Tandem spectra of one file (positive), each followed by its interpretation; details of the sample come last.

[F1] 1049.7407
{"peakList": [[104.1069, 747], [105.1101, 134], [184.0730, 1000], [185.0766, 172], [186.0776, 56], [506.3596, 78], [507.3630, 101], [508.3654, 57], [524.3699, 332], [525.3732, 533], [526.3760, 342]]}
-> Tentative composition C52H109N2O14P2+. The selected precursor is its M+2 isotope peak. (p = 0.85). Retention time: 1374 s.

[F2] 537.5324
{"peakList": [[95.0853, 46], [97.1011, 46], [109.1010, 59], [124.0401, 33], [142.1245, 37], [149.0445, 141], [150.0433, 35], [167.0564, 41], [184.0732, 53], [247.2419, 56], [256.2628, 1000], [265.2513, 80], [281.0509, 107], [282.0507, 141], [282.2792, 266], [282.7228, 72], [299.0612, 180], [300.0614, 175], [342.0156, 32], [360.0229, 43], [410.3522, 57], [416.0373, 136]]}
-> Tentative formulas, best first: C34H69N2O2+ (42% of fragment height). By mass alone: 109.1010 C8H13+. Retention time: 1382 s.

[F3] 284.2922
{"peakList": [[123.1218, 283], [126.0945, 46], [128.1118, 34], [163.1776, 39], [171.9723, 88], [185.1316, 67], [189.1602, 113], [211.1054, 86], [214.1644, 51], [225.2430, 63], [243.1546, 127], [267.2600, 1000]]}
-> Tentative composition C18H38NO+. This scan alone may not settle the call. Much of the strong signal is not assigned to this ion. Retention time: 1386 s.

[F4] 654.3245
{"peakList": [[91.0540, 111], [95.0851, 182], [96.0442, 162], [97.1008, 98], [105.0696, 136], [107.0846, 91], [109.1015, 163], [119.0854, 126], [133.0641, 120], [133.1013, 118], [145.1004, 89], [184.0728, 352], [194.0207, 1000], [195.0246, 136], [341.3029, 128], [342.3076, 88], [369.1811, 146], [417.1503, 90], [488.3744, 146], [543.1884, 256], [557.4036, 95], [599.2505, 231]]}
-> Tentative formulas, best first: C31H53NNaO10S+ (84% of fragment height). By mass alone: 145.1004 C11H13+, 133.1013 C10H13+, 119.0854 C9H11+, 109.1015 C8H13+, 107.0846 C8H11+, 105.0696 C8H9+, 97.1008 C7H13+, 96.0442 C5H6NO+, 95.0851 C7H11+, 91.0540 C7H7+. Retention time: 1388 s.

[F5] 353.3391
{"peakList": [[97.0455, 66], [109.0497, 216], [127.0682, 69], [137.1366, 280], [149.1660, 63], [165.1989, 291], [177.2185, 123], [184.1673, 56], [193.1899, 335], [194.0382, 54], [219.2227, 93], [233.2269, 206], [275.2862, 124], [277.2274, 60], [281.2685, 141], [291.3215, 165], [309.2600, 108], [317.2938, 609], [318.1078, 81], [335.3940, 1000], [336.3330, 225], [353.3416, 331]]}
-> The ion is C23H45O2+. This scan alone may not settle the call. Much of the strong signal is not assigned to this ion. Retention time: 1394 s.

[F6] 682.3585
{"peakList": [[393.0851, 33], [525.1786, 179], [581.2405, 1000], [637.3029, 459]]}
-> Tentative formulas, best first: C31H56NO15+ (100% of fragment height); C35H56NO10S+ (100% of fragment height). Neutral losses: C2H7N to 637.3029. Retention time: 1395 s.

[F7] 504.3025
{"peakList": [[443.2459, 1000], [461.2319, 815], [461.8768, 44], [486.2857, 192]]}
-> Tentative composition C23H48NNaO7P+. This scan alone may not settle the call. Much of the strong signal is not assigned to this ion. Retention time: 1399 s.

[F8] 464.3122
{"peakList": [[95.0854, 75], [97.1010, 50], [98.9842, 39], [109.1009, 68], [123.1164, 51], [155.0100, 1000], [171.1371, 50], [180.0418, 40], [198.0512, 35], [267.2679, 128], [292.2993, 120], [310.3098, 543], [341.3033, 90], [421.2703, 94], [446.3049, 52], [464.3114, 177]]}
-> C23H47NO6P+; most likely C23H46NO6P as [M+H]+. No structure assigned. (p = 0.78). Retention time: 1406 s.
Peak assignments: 95.0854 C7H11+; 97.1010 C7H13+; 109.1009 C8H13+; 123.1164 C9H15+; 155.0100 C3H8O5P+; 171.1371 C10H19O2+; 180.0418 C5H11NO4P+; 267.2679 C18H35O+; 292.2993 C20H38N+; 310.3098 C20H40NO+; 341.3033 C21H41O3+; 421.2703 C21H42O6P+; 464.3114 C23H47NO6P+ precursor

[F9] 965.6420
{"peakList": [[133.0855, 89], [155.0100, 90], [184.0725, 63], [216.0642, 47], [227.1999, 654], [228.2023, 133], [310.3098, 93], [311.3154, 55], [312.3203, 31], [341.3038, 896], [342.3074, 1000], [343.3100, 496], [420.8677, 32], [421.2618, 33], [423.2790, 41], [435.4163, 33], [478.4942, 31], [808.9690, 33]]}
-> Tentative composition C46H97N2O14P2+. The selected precursor is its M+2 isotope peak. (p = 0.75). Retention time: 1413 s.

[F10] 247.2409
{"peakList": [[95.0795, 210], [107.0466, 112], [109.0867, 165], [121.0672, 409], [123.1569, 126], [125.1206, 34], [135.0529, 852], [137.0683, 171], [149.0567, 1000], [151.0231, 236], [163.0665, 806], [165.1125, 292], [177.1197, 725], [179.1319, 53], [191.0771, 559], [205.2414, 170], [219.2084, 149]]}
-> The ion is C18H31+. This scan alone may not settle the call. Much of the strong signal is not assigned to this ion. Retention time: 1421 s.

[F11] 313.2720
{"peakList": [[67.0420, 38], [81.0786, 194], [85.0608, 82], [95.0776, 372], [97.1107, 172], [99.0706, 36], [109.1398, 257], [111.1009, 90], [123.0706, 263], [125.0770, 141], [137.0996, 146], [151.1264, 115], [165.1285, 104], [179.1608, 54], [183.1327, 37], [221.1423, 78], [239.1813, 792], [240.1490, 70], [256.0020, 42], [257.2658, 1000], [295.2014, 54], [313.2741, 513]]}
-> The ion is C19H37O3+. This scan alone may not settle the call. Much of the strong signal is not assigned to this ion. Retention time: 1463 s.

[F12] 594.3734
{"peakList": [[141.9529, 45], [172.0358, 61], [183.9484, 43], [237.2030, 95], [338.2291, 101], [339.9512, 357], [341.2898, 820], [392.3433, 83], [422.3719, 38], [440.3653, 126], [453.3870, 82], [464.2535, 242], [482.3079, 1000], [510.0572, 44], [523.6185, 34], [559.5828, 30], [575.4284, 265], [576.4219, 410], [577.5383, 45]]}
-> Tentative composition C29H57NO9P+. Retention time: 1479 s.

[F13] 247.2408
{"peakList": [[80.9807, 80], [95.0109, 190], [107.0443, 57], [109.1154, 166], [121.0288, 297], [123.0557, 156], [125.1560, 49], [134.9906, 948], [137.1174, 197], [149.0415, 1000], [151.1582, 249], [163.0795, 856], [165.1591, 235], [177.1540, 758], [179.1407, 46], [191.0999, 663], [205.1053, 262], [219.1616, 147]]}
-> The ion is C18H31+. This scan alone may not settle the call. Much of the strong signal is not assigned to this ion. Retention time: 1488 s.

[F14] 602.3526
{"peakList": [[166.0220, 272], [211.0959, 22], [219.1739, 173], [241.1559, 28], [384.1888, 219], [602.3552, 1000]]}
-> Likely Cn1c(=O)n(Cc2cc(C(C)(C)C)c(O)c(C(C)(C)C)c2)c(=O)n(Cc2cc(C(C)(C)C)c(O)c(C(C)(C)C)c2)c1=O (C34H49N3O5, [M+Na]+). Class: Benzene and substituted derivatives. (p = 0.77). Retention time: 1489 s.
Chance of each structure for C34H49N3O5 [M+Na]+: Cn1c(=O)n(Cc2cc(C(C)(C)C)c(O)c(C(C)(C)C)c2)c(=O)n(Cc2cc(C(C)(C)C)c(O)c(C(C)(C)C)c2)c1=O, p=0.77; none of these, p=0.23
Peak assignments: 166.0220 C4H5N3NaO3+; 211.0959 C11H15O4+; 219.1739 C15H23O+ from *Cc1cc(C(C)(C)C)c(O)c(C(C)(C)C)c1; 241.1559 C15H22NaO+; 384.1888 C19H27N3NaO4+; 602.3552 C34H49N3NaO5+ precursor

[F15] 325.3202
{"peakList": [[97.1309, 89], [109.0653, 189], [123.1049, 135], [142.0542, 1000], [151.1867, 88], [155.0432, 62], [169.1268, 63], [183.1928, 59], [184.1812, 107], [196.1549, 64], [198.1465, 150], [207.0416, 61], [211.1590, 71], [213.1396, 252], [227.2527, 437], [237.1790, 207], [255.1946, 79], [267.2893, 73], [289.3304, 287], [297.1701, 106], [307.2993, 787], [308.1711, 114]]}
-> The ion is C20H41N2O+. This scan alone may not settle the call. Much of the strong signal is not assigned to this ion. Retention time: 1518 s.

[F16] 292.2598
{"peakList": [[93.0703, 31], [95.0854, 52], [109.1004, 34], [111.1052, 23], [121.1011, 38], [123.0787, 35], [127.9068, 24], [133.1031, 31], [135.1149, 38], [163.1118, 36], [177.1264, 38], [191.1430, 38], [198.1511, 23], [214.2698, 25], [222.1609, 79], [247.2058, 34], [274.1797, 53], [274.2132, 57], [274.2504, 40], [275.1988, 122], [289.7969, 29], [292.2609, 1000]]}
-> Neutral losses: H2O to 274.2504. Retention time: 1531 s.

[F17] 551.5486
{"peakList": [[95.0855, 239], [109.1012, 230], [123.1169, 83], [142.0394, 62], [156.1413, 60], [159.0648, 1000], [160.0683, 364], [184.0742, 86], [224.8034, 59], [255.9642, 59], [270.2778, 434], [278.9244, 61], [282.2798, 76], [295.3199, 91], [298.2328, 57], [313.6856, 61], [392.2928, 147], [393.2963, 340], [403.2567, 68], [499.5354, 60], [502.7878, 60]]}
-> By mass alone: 123.1169 C9H15+, 109.1012 C8H13+, 95.0855 C7H11+. Retention time: 1532 s.

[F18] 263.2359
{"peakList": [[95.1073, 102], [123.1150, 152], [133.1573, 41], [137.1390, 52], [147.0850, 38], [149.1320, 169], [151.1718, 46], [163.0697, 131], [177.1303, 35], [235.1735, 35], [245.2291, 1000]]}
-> The ion is C18H31O+. Retention time: 1540 s.

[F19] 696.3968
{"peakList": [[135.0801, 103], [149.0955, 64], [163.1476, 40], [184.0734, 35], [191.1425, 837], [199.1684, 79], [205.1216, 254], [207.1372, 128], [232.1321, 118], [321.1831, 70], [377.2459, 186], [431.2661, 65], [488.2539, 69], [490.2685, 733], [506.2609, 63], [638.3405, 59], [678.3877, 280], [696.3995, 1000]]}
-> Tentative formulas, best first: C42H54N3O6+ (88% of fragment height). Top candidate: [M+H]+ of C42H53N3O6. Assuming C42H54N3O6+: main product ions: 678.3877 C42H52N3O5+, 490.2685 C29H36N3O4+, 488.2539 C29H34N3O4+, 377.2459 C26H33O2+, 232.1321 C14H18NO2+, 207.1372 C13H19O2+, 205.1216 C13H17O2+, 199.1684 C12H23O2+, 191.1425 C13H19O+, 163.1476 C12H19+, 149.0955 C10H13O+, 135.0801 C9H11O+. Neutral losses: H2O to 678.3877. Retention time: 1540 s.

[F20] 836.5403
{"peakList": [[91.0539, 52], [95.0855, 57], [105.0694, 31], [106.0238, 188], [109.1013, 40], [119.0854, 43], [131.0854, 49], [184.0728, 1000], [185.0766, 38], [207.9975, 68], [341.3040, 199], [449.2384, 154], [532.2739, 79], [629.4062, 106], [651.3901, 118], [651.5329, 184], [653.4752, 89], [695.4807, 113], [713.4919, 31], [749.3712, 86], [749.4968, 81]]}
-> Likely the lipid PS 40:6 (C46H78NO10P, [M+H]+). (p = 0.88). Retention time: 1544 s.
Peak assignments: 91.0539 C7H7+; 95.0855 C7H11+; 109.1013 C8H13+; 119.0854 C9H11+; 131.0854 C10H11+; 184.0728 C5H15NO4P+; 341.3040 C21H41O3+; 651.3901 C35H58NO8P+•; 695.4807 C43H68O5P+

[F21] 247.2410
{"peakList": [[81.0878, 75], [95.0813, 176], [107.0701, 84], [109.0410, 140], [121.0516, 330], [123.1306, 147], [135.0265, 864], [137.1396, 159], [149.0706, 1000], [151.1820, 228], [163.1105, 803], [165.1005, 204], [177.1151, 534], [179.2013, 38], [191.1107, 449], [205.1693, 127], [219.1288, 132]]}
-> The ion is C18H31+. This scan alone may not settle the call. Much of the strong signal is not assigned to this ion. Retention time: 1552 s.

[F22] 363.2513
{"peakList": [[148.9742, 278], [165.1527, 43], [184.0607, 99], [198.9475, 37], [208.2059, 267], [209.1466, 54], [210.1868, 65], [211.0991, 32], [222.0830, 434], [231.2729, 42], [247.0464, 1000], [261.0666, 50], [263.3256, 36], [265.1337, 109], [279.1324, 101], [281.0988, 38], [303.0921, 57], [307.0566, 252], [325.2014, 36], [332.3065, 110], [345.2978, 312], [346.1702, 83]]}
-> Tentative composition C22H35O4+. This scan alone may not settle the call. Much of the strong signal is not assigned to this ion. Retention time: 1558 s.

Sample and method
Organism or sample type: Mus musculus
Acquired on: LTQ Orbitrap Velos
Run details: treatment: wild-type West Nile virus; extract: MPLEx chloroform/methanol, lipid phase; material: brain cortex; strain: C57BL/6J; method: LC-MS/MS lipidomics, positive mode, C18 150 mm; time: 6 days
Title: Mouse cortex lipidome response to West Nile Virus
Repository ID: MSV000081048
